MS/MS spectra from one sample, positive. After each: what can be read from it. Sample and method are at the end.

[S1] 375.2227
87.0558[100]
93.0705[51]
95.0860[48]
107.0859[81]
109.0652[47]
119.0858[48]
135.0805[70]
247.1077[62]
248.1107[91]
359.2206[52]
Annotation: Low-mass fragments fit 135.0805 C9H11O+, 119.0858 C9H11+, 109.0652 C7H9O+, 107.0859 C8H11+, 95.0860 C7H11+, 93.0705 C7H9+, 87.0558 C3H7N2O+. No confident formula. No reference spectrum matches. RT 9.7 min.

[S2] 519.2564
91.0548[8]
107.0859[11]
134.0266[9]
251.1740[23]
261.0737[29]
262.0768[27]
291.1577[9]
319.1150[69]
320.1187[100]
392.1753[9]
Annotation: Best ion formula, uncertain: C26H40NaO9+. RT 9.7 min.

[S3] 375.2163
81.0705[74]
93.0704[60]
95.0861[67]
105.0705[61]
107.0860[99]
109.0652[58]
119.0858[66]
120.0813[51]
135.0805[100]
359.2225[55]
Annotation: Low-mass fragments fit 135.0805 C9H11O+, 120.0813 C8H10N+, 119.0858 C9H11+, 109.0652 C7H9O+, 107.0860 C8H11+, 105.0705 C8H9+, 95.0861 C7H11+, 93.0704 C7H9+, 81.0705 C6H9+. No confident formula. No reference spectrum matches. RT 9.7 min.

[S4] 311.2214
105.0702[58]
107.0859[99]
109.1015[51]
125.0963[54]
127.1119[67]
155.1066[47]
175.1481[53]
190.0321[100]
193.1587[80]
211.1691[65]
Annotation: Composition C18H31O4+; not identified further. RT 9.6 min.
Peaks:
  m/z 105.0702 C8H9+
  m/z 107.0859 C8H11+
  m/z 109.1015 C8H13+
  m/z 125.0963 C8H13O+
  m/z 127.1119 C8H15O+
  m/z 155.1066 C9H15O2+
  m/z 175.1481 C13H19+
  m/z 193.1587 C13H21O+
  m/z 211.1691 C13H23O2+

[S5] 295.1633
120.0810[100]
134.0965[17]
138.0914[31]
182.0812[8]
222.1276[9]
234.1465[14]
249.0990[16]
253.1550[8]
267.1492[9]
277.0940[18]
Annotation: Low-mass fragments fit 138.0914 C8H12NO+. No confident formula. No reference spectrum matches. RT 9.6 min.

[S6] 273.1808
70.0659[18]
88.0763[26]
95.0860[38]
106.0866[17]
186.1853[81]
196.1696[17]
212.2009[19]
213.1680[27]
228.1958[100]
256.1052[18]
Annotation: Low-mass fragments fit 106.0866 C4H12NO2+, 95.0860 C7H11+, 88.0763 C4H10NO+. No confident formula. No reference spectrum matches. RT 9.6 min.

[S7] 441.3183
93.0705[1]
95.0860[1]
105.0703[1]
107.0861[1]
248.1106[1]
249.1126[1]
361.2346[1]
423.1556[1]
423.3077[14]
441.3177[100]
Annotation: Precursor loses H2O to 423.3077. Low-mass fragments fit 107.0861 C8H11+. Ranked ion formulas (unconfirmed): C23H46NaO6+ (score 0.47, explains 64%). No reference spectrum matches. RT 9.7 min.

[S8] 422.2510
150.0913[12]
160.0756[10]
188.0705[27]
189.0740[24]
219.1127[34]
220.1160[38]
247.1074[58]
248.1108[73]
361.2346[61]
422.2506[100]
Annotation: Low-mass fragments fit 160.0756 C10H10NO+, 150.0913 C9H12NO+. No confident formula. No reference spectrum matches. RT 9.5 min.

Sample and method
Species: Streptomyces scabiei
Mass spectrometer: Q Exactive
Run details: strain: 87.22; extract: ethyl acetate; genotype: wild type; medium: modified YMS agar
Project: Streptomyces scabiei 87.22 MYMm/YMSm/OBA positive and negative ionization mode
